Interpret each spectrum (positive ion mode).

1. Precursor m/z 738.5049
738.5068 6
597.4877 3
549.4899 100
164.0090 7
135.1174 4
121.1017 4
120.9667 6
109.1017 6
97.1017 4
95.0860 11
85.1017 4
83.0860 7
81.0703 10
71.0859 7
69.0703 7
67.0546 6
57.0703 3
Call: Ion C39H74NNaO8P+, likely [M+Na]+ of C39H74NO8P; structure open. Estimated probability 0.76. The spectrum may be mixed. It comes off at 10.3 min. CE 35.
Peaks:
67.0546 = C5H7+
69.0703 = C5H9+
71.0859 = C5H11+
81.0703 = C6H9+
83.0860 = C6H11+
85.1017 = C6H13+
95.0860 = C7H11+
97.1017 = C7H13+
109.1017 = C8H13+
121.1017 = C9H13+
164.0090 = C2H8NNaO4P+
738.5068 = precursor

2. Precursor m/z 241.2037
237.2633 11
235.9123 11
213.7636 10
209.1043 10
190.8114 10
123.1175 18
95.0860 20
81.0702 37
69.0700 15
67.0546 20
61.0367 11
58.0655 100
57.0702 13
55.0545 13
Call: Low-mass fragments fit 58.0655 C3H8N+. It comes off at 8.3 min. CE 35.

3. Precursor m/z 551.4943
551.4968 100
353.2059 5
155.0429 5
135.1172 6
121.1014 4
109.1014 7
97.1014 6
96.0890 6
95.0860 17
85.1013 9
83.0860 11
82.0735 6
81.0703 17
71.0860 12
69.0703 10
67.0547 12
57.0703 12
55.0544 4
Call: Low-mass fragments fit 135.1172 C10H15+, 121.1014 C9H13+, 109.1014 C8H13+, 97.1014 C7H13+, 95.0860 C7H11+, 85.1013 C6H13+, 83.0860 C6H11+, 81.0703 C6H9+, 71.0860 C5H11+, 69.0703 C5H9+, 67.0547 C5H7+, 57.0703 C4H9+, 55.0544 C4H7+. Candidate ion formulas, none certain: C37H63N2O+ (76% of fragment height). It comes off at 10.4 min. CE 35.

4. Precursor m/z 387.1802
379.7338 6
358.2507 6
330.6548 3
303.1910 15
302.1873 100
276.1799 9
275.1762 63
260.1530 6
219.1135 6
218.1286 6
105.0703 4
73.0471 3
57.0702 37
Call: The ion is C22H27O6+. This scan alone may not settle the call. The spectrum may be mixed. It comes off at 9.4 min. CE 35.

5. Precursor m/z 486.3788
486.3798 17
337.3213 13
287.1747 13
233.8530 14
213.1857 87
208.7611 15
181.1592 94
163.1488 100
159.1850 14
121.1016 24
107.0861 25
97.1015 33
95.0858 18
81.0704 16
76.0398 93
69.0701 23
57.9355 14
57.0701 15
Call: Candidate ion formulas, none certain: C27H52NO6+ (75% of fragment height). Under C27H52NO6+: peaks explained: 213.1857 C13H25O2+, 181.1592 C12H21O+, 163.1488 C12H19+, 121.1016 C9H13+, 107.0861 C8H11+, 97.1015 C7H13+, 95.0858 C7H11+, 81.0704 C6H9+, 69.0701 C5H9+, 57.0701 C4H9+. It comes off at 10.6 min. CE 35.

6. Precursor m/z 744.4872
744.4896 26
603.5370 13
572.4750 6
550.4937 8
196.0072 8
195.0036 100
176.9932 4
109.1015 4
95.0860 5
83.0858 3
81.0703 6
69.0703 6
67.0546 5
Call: Tentative composition C38H73NaO10P+. It comes off at 9.7 min. CE 35.

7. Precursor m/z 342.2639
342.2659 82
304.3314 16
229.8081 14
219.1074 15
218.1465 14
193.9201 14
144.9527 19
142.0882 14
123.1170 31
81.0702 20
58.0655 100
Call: Tentative composition C19H36NO4+. Estimated probability 0.69. It comes off at 8.6 min. CE 35.
Peaks:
58.0655 = C3H8N+
81.0702 = C6H9+
123.1170 = C9H15+
342.2659 = precursor
Candidates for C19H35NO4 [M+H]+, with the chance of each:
CC1(C)CC(OC(=O)CCCCCCCCC(=O)O)CC(C)(C)N1: 0.17
CCC(C)(CC(C)(C)C(=O)O)C(=O)OC1CC(C)(C)NC(C)(C)C1: 0.04
COC(=O)C(C)(C)CC(C)(C)C(=O)OC1CC(C)(C)NC(C)(C)C1: 0.04
something else: 0.75

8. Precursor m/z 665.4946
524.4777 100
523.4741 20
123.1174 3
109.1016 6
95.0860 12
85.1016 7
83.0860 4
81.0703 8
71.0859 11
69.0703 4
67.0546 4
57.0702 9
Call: The ion is C35H71NO8P+. The selected precursor is its M+1 isotope peak. It comes off at 10.4 min. CE 35.

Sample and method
Species: Vibrio cholerae
Mass spectrometer: Thermo Fusion Orbitrap
Study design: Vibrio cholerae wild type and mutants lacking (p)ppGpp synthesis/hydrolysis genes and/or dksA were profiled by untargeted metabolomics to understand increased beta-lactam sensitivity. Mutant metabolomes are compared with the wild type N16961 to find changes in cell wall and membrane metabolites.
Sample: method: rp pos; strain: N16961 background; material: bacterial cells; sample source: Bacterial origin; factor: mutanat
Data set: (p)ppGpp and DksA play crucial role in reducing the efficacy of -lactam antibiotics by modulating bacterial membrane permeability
